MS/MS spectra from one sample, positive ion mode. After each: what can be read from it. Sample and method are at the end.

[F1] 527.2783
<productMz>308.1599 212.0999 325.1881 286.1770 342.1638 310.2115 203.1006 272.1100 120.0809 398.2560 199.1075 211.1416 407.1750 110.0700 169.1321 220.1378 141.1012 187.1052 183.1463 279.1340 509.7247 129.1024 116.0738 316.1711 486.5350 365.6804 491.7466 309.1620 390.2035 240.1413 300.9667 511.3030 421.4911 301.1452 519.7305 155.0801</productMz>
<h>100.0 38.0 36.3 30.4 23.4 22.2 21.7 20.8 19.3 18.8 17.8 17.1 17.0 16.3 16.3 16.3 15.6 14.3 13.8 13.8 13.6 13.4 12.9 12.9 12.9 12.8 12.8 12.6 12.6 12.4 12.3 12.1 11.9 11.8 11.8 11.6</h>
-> Ion formula probably C23H39N6O8+. This spectrum alone may not be enough to confirm it. (p = 0.59). Retention time: 2.3 min.
Ranked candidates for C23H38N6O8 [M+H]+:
CC(C)C(N)C(=O)N1CCCC1C(=O)NC(C(=O)N1CCCC1C(=O)NC(CC(N)=O)C(=O)O)C(C)O (in silico): 11%
other: 89%
Peaks:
110.0700 C5H8N3+
120.0809 C8H10N+
141.1012 C7H13N2O+
155.0801 C7H11N2O2+
169.1321 C9H17N2O+
199.1075 C9H15N2O3+
203.1006 C8H15N2O4+
220.1378 C7H18N5O3+
301.1452 C7H21N6O7+
308.1599 C15H22N3O4+
310.2115 C16H28N3O3+
316.1711 C10H26N3O8+
325.1881 C20H25N2O2+
342.1638 C15H24N3O6+
407.1750 C18H25N5O6+•

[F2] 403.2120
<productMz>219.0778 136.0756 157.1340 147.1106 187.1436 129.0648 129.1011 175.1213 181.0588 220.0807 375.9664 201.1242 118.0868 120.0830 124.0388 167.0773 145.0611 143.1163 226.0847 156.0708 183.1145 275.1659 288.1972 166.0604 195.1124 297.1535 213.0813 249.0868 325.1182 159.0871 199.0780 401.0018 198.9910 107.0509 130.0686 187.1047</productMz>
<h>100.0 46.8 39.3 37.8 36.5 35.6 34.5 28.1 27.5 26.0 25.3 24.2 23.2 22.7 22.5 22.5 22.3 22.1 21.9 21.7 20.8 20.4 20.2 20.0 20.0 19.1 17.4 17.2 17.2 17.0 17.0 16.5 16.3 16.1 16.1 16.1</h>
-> By mass alone: 136.0756 C8H10NO+, 129.0648 C5H9N2O2+. Often a marker: 136.0756 (tyrosine immonium); isomers are possible. Retention time: 2.3 min.

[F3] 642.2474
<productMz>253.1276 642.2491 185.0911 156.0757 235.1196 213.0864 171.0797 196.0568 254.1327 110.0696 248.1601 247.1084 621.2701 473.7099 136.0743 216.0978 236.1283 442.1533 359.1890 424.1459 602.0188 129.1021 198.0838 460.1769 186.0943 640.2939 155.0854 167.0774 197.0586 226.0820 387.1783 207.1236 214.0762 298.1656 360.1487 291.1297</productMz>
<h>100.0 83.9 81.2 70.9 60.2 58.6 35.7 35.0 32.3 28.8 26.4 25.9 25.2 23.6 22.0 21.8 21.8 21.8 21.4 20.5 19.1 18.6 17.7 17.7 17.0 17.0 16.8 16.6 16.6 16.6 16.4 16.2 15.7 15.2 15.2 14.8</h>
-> By mass alone: 155.0854 C12H11+. Retention time: 1.2 min.

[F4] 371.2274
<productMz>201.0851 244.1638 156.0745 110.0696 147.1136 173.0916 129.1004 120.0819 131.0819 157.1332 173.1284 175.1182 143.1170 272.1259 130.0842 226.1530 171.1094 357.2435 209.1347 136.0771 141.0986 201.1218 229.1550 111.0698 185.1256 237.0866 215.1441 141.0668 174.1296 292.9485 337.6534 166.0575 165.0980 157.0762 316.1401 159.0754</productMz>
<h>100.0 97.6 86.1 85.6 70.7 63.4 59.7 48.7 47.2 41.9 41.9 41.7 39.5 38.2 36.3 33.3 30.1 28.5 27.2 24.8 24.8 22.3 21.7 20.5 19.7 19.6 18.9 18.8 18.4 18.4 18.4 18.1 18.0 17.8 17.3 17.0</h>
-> Ion formula probably C17H31N4O5+. This spectrum alone may not be enough to confirm it. (p = 0.57). Retention time: 3.0 min.
Peaks:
110.0696 C5H8N3+
143.1170 C7H15N2O+
157.1332 C8H17N2O+
159.0754 C6H11N2O3+
165.0980 C4H13N4O3+
173.0916 C7H13N2O3+
173.1284 C8H17N2O2+
175.1182 C6H15N4O2+
201.0851 C8H13N2O4+
201.1218 C9H17N2O3+
226.1530 C11H20N3O2+
229.1550 C11H21N2O3+
244.1638 C11H22N3O3+

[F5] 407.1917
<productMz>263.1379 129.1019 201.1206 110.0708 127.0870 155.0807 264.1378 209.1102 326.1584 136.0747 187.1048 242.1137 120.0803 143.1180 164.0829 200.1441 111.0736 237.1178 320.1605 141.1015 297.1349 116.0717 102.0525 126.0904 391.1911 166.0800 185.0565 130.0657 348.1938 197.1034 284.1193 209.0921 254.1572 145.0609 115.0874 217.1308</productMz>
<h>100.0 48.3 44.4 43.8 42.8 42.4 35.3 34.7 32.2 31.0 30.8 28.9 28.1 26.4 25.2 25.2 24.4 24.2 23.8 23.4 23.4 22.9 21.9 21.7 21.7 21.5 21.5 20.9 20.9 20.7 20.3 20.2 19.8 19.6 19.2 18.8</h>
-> By mass alone: 143.1180 C7H15N2O+, 120.0803 C8H10N+. Often a marker: 120.0803 (phenylalanine immonium); isomers are possible. Retention time: 2.8 min.

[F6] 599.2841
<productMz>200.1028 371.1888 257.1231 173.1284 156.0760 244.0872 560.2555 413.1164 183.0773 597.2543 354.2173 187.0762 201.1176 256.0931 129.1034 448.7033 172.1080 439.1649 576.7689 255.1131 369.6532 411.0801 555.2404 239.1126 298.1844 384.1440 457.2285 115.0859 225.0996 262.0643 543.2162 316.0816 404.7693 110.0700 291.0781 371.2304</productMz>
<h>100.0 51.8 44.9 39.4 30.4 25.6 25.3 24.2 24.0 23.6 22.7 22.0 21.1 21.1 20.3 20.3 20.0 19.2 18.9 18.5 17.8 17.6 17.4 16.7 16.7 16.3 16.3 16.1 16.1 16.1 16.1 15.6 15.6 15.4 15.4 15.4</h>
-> By mass alone: 115.0859 C5H11N2O+, 110.0700 C5H8N3+. Often a marker: 110.0700 (histidine immonium); isomers are possible. Retention time: 2.5 min.

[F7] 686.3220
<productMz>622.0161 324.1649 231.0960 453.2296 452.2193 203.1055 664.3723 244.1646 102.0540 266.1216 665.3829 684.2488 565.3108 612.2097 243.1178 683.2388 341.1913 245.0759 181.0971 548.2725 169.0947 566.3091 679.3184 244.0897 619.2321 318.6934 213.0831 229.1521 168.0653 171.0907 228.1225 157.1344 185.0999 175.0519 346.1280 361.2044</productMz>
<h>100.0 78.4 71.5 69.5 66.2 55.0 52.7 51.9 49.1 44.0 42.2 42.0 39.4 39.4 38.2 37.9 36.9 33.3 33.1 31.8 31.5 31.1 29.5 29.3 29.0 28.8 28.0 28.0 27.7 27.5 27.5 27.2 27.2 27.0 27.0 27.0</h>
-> By mass alone: 168.0653 C8H10NO3+, 102.0540 C4H8NO2+. Retention time: 3.0 min.

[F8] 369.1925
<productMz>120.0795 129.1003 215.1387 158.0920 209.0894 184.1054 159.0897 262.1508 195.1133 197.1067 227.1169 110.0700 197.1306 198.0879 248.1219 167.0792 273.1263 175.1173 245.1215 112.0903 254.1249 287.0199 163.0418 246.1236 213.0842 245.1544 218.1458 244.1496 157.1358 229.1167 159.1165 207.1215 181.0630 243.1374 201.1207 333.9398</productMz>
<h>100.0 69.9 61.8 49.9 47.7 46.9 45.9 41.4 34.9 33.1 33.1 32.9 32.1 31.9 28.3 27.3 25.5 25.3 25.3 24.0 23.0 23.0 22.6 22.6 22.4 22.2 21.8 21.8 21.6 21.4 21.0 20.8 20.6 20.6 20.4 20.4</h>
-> By mass alone: 159.1165 C12H15+, 120.0795 C8H10N+, 110.0700 C5H8N3+. Often a marker: 120.0795 (phenylalanine immonium), 110.0700 (histidine immonium); isomers are possible. Retention time: 2.4 min.

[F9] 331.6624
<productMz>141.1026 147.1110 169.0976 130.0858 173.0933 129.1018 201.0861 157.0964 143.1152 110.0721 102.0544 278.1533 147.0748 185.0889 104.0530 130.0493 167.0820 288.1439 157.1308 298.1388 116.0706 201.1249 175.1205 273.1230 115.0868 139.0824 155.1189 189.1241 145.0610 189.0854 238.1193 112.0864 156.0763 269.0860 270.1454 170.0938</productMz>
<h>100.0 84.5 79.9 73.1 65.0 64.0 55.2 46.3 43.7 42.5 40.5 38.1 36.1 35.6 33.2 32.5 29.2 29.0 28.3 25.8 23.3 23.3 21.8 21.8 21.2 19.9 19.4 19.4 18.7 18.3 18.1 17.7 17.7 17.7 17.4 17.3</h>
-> By mass alone: 130.0493 C5H8NO3+, 116.0706 C5H10NO2+, 115.0868 C5H11N2O+, 102.0544 C4H8NO2+. Retention time: 0.4 min.

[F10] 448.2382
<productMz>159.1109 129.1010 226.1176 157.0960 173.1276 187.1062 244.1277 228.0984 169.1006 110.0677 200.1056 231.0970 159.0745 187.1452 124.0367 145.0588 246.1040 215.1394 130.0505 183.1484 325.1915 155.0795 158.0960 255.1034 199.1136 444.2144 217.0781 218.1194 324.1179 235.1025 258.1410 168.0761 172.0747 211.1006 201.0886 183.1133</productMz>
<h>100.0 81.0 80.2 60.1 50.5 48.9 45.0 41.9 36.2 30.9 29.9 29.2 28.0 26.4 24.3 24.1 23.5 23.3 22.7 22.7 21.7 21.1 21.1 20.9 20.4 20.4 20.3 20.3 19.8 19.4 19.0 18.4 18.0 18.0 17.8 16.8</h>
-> By mass alone: 169.1006 C13H13+, 158.0960 C11H12N+, 145.0588 C5H9N2O3+. Retention time: 0.7 min.

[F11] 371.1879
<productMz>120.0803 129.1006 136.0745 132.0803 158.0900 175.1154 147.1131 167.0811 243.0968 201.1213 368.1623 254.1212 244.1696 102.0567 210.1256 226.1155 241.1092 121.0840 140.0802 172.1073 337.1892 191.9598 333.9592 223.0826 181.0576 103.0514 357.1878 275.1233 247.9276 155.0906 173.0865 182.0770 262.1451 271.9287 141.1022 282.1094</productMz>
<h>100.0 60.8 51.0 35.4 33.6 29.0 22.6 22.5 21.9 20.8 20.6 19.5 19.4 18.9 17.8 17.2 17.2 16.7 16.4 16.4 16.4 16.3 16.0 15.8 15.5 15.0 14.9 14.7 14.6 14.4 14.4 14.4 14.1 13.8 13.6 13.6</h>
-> By mass alone: 141.1022 C7H13N2O+, 132.0803 C9H10N+, 120.0803 C8H10N+. Often a marker: 120.0803 (phenylalanine immonium); isomers are possible. Retention time: 2.5 min.

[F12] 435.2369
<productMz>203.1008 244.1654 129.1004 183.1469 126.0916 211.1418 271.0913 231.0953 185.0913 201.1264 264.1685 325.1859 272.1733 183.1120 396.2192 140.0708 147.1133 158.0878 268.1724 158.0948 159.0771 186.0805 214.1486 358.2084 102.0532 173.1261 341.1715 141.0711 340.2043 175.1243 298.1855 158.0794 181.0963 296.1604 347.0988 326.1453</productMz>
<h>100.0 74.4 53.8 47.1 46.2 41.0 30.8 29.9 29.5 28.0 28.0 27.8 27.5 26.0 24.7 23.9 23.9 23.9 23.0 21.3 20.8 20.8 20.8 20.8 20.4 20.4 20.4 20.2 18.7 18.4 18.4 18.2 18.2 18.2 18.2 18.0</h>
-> By mass alone: 140.0708 C7H10NO2+, 126.0916 C7H12NO+. Retention time: 1.4 min.

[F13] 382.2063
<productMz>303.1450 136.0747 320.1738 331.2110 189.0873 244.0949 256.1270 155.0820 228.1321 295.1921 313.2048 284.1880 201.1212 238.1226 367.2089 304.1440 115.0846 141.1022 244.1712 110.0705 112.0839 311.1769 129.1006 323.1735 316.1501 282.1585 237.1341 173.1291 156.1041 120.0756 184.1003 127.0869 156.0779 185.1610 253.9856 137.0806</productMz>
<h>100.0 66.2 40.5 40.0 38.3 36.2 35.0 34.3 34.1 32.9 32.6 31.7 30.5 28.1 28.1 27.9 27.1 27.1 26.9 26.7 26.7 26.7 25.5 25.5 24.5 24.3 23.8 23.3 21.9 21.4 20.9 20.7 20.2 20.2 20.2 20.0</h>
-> By mass alone: 141.1022 C7H13N2O+, 127.0869 C6H11N2O+. Retention time: 1.5 min.

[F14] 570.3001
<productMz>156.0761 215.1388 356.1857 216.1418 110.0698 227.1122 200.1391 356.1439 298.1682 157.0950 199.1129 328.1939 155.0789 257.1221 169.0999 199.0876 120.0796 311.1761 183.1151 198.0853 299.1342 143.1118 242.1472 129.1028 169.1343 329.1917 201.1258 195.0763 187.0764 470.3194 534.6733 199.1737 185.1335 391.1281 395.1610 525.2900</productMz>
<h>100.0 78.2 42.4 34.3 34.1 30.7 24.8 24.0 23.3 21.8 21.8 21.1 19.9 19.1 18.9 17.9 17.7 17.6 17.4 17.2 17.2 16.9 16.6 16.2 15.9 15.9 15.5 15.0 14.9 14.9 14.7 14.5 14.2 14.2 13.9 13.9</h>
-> By mass alone: 169.0999 C13H13+, 120.0796 C8H10N+. Often a marker: 120.0796 (phenylalanine immonium); isomers are possible. Retention time: 2.5 min.

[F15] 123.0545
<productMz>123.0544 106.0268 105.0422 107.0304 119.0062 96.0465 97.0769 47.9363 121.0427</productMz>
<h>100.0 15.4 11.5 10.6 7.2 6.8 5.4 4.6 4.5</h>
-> The ion is C6H7N2O+. This scan alone may not settle the call. Retention time: 0.3 min.

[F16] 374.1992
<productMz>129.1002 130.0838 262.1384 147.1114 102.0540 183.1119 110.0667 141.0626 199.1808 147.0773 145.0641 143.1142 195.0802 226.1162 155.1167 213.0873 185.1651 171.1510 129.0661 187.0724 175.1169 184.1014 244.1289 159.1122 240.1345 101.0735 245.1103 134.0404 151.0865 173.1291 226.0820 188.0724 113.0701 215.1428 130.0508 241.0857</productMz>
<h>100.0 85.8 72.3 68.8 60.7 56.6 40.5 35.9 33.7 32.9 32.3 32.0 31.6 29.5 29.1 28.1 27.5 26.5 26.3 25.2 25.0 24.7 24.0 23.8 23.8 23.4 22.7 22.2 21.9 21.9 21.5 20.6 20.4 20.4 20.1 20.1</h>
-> By mass alone: 147.1114 C6H15N2O2+, 113.0701 C5H9N2O+, 102.0540 C4H8NO2+. Retention time: 0.5 min.

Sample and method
Organism or sample type: Mus musculus
Instrument: maXis
Study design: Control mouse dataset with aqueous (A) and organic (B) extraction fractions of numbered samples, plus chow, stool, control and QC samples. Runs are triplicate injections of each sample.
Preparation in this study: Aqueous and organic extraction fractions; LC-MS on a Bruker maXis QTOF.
Extract: aqueous
Study: Mouse dataset
